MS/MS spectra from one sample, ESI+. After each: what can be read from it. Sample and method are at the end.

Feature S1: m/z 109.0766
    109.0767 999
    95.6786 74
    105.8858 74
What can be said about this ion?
Ion formula probably C6H9N2+. May be an in-source fragment. Eluted at 9.9 min.

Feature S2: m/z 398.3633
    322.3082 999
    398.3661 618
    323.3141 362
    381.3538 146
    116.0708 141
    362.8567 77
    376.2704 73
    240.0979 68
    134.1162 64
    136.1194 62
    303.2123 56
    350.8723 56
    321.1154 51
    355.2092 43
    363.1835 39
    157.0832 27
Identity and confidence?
Ion formula probably C24H48NO3+. Eluted at 7.4 min.
Assigned peaks: m/z 398.3661 C24H48NO3+ (precursor); m/z 322.3082 C21H40NO+; m/z 134.1162 C6H16NO2+; m/z 116.0708 C5H10NO2+

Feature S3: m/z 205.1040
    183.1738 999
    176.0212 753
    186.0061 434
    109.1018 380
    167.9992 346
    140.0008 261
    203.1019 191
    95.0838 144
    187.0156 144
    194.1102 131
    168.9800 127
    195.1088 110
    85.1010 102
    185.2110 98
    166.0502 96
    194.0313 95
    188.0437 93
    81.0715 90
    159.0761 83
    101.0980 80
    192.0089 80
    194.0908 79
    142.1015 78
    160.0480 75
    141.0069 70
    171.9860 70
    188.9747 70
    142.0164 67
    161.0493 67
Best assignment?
Formula: undetermined. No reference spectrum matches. Eluted at 5.2 min.

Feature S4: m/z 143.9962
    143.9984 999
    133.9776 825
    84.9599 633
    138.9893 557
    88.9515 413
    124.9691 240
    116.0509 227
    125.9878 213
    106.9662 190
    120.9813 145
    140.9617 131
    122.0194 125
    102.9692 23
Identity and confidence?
Likely inorganic or metal-containing ion. Eluted at 4.6 min.

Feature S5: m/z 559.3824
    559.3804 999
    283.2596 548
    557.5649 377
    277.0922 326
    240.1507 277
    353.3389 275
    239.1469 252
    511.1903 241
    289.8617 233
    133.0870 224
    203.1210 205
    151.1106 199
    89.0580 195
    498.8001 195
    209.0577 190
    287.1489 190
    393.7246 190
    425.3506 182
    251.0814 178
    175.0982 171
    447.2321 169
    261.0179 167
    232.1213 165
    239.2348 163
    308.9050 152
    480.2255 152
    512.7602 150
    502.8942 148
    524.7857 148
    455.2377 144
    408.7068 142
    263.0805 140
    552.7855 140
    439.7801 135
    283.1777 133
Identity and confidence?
Composition C28H56NaO9+; not identified further. Another ion of the same compound would help confirm this. Eluted at 7.0 min.

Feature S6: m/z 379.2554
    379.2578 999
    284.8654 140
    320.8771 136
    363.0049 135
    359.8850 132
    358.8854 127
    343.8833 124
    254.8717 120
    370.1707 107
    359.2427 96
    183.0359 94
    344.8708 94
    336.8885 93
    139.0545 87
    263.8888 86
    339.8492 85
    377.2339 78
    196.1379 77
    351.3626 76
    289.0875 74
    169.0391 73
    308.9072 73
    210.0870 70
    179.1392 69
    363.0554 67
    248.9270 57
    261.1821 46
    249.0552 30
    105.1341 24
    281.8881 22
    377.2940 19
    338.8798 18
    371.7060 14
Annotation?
Ion formula probably C19H36N2NaO4+. Another ion of the same compound would help confirm this. Eluted at 5.6 min.

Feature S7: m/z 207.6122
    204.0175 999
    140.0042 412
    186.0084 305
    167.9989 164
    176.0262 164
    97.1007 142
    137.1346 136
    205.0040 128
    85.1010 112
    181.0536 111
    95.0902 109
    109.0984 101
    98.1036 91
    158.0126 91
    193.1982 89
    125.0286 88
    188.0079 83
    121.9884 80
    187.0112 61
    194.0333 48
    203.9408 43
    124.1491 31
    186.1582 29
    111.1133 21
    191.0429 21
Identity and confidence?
Formula: undetermined. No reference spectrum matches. Eluted at 5.9 min.

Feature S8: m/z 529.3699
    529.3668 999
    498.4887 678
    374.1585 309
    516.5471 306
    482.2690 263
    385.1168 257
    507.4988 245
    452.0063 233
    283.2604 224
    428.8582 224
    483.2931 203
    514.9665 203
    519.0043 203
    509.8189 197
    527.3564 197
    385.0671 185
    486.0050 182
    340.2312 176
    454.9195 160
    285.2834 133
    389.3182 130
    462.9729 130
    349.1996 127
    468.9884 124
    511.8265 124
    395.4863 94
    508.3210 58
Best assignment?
Ion formula probably C27H54NaO8+. Another ion of the same compound would help confirm this. Much of the strong signal is not assigned to this ion. Eluted at 7.3 min.

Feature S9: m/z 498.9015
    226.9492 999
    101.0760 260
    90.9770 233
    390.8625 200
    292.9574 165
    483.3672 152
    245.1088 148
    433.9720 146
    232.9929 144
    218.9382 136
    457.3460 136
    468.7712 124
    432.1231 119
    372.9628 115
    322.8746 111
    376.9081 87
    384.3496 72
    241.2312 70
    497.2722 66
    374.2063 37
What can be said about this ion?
Likely inorganic or metal-containing ion. A better scan would help confirm this. Eluted at 9.7 min.

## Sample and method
Species: Homo sapiens
Mass spectrometer: maXis
Material: facial skin swab
Extract: ethanol-water 1:1
Method: C18 reverse phase, ESI positive, maXis
Clinical group: healthy
Title: Shiseido skin samples
Keywords: skin, beauty products
Repository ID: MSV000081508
